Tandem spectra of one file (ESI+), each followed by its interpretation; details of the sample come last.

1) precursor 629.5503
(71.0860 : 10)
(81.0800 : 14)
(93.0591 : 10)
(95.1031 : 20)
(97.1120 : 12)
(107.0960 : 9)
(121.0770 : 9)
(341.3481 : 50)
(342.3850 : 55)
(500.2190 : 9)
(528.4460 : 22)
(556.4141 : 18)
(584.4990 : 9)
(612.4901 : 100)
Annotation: Best ion formula, uncertain: C41H73O4+. A better scan would help confirm this. Some main peaks are unassigned, so the spectrum may be mixed. Retention time: 1560 s.

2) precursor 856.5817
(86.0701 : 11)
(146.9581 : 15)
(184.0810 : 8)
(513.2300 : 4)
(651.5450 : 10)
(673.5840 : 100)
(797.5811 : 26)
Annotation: The ion is C48H84NNaO8P+. A better scan would help confirm this. Retention time: 1560 s.

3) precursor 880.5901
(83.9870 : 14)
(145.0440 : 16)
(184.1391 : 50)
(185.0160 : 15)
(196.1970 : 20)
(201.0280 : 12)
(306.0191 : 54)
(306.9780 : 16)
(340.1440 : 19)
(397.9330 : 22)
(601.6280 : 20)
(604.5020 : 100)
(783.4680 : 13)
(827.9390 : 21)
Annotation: Best ion formula, uncertain: C45H87NO13P+. Retention time: 1561 s.

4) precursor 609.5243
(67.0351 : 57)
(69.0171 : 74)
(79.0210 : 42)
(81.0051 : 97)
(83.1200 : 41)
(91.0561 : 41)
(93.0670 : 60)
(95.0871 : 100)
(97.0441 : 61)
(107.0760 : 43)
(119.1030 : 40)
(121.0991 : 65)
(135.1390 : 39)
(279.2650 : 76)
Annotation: No confident match or formula. Retention time: 1561 s.

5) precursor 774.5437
(146.9620 : 4)
(184.0381 : 100) (C11H6NO2+)
(185.0231 : 27)
(186.0690 : 10)
(385.2760 : 18) (C28H35N+•)
(390.3191 : 7)
(591.6140 : 4)
(650.5700 : 2)
(715.5291 : 2)
Annotation: Best ion formula, uncertain: C45H77NO7P+. Confidence 0.74. Retention time: 1558 s.

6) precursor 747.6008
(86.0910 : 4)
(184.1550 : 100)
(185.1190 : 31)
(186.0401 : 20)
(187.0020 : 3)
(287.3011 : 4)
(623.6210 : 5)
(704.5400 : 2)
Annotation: Best ion formula, uncertain: C41H84N2O7P+. A better scan would help confirm this. Some main peaks are unassigned, so the spectrum may be mixed. Retention time: 1559 s.

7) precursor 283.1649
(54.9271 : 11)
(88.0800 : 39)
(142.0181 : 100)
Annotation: Best ion formula, uncertain: C14H23N2O4+. A better scan would help confirm this. Some main peaks are unassigned, so the spectrum may be mixed. Retention time: 1557 s.

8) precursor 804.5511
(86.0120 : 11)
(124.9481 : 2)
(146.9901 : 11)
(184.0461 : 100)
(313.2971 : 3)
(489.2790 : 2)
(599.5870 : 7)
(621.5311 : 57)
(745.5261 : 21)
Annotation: Best ion formula, uncertain: C46H79NO8P+. A better scan would help confirm this. Retention time: 1561 s.

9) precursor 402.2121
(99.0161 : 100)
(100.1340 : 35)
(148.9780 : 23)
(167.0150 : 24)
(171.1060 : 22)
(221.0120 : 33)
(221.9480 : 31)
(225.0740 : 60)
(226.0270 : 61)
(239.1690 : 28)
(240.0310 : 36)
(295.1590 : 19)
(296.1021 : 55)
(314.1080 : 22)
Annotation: Reads as siloxane background ion. A better scan would help confirm this. Confidence 0.93. Retention time: 1562 s.

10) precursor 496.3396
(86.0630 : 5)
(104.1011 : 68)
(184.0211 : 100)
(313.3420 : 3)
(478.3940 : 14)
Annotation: Best ion formula, uncertain: C24H51NO7P+. A better scan would help confirm this. Some main peaks are unassigned, so the spectrum may be mixed. Retention time: 1561 s.

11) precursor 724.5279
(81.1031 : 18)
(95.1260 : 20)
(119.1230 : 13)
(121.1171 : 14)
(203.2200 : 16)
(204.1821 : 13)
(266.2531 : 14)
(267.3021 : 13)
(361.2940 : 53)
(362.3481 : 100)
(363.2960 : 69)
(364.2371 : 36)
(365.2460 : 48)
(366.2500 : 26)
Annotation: The ion is C41H75NO7P+. A better scan would help confirm this. Some main peaks are unassigned, so the spectrum may be mixed. Retention time: 1560 s.

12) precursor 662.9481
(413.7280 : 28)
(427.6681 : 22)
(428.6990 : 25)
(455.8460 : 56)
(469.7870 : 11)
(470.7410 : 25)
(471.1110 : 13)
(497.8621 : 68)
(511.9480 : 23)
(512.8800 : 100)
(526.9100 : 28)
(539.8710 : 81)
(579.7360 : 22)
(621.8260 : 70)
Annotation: Reads as inorganic or metal-containing ion. Confidence 0.65. Retention time: 1562 s.

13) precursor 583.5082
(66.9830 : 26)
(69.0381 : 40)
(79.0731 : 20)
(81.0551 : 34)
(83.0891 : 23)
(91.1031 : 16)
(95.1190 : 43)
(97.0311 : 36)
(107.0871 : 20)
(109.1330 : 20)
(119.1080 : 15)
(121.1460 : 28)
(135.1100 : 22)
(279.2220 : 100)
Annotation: Unknown. Retention time: 1560 s.

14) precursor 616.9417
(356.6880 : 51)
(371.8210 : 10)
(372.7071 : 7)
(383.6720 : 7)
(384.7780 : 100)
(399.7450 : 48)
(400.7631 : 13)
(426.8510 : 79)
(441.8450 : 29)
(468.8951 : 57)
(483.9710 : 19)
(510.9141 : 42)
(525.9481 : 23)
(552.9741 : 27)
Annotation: Reads as inorganic or metal-containing ion. Confidence 0.65. Retention time: 1562 s.

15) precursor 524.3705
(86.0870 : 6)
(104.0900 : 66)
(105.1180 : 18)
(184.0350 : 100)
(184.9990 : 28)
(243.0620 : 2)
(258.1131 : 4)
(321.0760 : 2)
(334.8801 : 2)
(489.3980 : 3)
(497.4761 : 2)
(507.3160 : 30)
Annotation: Best ion formula, uncertain: C26H55NO7P+. Retention time: 1560 s.

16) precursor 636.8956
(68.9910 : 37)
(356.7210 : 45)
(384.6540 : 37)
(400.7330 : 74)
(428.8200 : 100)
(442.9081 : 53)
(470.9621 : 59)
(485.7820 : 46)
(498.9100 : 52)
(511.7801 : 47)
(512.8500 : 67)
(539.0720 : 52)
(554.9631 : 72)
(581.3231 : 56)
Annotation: Reads as inorganic or metal-containing ion. Confidence 0.65. Retention time: 1557 s.

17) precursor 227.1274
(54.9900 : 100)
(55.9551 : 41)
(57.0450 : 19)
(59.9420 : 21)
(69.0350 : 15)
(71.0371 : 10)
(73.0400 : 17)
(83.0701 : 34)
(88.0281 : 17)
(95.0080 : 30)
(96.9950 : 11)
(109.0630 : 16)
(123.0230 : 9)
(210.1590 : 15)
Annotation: Best ion formula, uncertain: C12H19O4+. A better scan would help confirm this. Some main peaks are unassigned, so the spectrum may be mixed. Retention time: 1558 s.

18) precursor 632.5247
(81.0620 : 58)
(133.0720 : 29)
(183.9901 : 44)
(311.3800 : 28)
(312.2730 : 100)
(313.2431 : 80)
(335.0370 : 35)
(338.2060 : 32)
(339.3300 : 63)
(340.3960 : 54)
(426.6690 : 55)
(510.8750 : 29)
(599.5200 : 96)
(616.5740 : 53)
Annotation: Best ion formula, uncertain: C39H70NO5+. A better scan would help confirm this. Some main peaks are unassigned, so the spectrum may be mixed. Retention time: 1561 s.

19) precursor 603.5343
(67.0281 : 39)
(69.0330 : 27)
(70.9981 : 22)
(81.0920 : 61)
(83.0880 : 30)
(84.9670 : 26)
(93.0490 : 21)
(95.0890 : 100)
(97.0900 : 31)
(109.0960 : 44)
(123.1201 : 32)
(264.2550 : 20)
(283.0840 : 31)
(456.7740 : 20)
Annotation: Best ion formula, uncertain: C39H71O4+. Some main peaks are unassigned, so the spectrum may be mixed. Retention time: 1559 s.

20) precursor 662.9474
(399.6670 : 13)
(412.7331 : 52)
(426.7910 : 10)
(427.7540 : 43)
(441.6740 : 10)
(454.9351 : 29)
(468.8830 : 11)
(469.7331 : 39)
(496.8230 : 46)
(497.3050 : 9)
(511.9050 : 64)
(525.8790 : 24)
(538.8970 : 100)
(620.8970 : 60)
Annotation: Reads as inorganic or metal-containing ion. Confidence 0.65. Retention time: 1560 s.

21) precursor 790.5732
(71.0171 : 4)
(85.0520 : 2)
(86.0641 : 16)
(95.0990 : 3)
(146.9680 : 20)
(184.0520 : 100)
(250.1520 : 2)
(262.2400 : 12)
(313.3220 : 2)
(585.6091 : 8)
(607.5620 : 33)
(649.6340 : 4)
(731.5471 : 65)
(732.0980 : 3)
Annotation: A weak lead: PC O-36:4, C44H82NO7P, [M+Na]+. A better scan would help confirm this. Confidence 0.51. Retention time: 1561 s.

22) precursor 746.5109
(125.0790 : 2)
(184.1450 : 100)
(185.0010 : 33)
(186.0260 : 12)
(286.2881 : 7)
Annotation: Best ion formula, uncertain: C43H73NO7P+. This ion alone may not settle the call. Confidence 0.63. Retention time: 1559 s.

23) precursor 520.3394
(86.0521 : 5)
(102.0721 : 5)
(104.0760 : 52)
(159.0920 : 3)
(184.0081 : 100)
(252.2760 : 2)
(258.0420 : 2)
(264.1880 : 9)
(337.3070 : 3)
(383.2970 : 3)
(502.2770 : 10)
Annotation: Best ion formula, uncertain: C26H51NO7P+. A better scan would help confirm this. Retention time: 1560 s.

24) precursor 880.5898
(86.0880 : 18)
(103.8930 : 15)
(146.9630 : 14)
(184.0241 : 30) (C7H6NO5+)
(246.7280 : 7)
(268.0551 : 10)
(306.0000 : 54) (C9H9NO9P+)
(311.1480 : 18) (C16H23O6+)
(368.9100 : 5)
(480.8390 : 6)
(603.5480 : 100)
(603.9950 : 9)
(680.4341 : 5) (C30H67NO13P+)
(697.5341 : 6) (C37H78O9P+)
Annotation: Best ion formula, uncertain: C45H87NO13P+. A better scan would help confirm this. Confidence 0.72. Retention time: 1559 s.

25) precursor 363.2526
(56.9941 : 49)
(70.9800 : 3)
(81.0910 : 3)
(97.1281 : 6)
(122.9910 : 5)
(149.0231 : 100) (C8H5O3+)
(184.1420 : 3)
(195.2380 : 3)
(202.1730 : 4)
(230.9631 : 3)
(245.1321 : 3)
(250.9950 : 33)
(307.1770 : 10)
(345.1841 : 6)
Annotation: Tentatively Diheptyl phthalate, CCCCCCCOC(=O)c1ccccc1C(=O)OCCCCCCC or a related isomer (C22H34O4, [M+H]+). Class: Benzene and substituted derivatives. Confidence 0.57. Retention time: 1557 s.

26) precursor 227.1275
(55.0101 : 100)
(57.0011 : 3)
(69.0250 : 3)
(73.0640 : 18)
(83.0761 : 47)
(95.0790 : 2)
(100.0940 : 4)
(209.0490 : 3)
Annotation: Best ion formula, uncertain: C12H19O4+. A better scan would help confirm this. Some main peaks are unassigned, so the spectrum may be mixed. Retention time: 1556 s.

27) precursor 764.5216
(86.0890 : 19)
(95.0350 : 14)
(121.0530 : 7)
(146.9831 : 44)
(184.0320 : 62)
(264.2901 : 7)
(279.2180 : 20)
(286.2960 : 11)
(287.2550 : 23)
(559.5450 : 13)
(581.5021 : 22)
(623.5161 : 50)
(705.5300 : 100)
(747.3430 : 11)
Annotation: Best ion formula, uncertain: C43H75NO8P+. A better scan would help confirm this. Retention time: 1557 s.

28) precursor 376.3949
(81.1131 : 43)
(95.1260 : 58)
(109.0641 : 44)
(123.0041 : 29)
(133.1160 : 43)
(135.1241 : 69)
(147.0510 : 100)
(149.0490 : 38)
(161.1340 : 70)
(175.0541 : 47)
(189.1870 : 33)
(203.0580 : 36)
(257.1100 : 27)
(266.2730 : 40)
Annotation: Unknown. Retention time: 1558 s.

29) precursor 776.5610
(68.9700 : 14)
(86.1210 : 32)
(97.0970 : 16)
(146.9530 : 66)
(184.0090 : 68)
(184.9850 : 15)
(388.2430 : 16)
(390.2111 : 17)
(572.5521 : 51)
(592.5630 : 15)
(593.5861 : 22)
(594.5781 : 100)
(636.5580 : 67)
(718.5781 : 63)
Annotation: Best ion formula, uncertain: C42H81NO9P+. What was isolated is the M+2 isotope of that ion. Retention time: 1558 s.

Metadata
Species: Homo sapiens
Instrument: Orbitrap Eclipse
Material: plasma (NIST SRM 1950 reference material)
Method: MS/MS in quadrupole linear ion trap
Data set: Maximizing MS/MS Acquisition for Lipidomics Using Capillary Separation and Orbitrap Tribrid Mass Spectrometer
Tags: lipidomics, nanoLC, tribrid instrument
MassIVE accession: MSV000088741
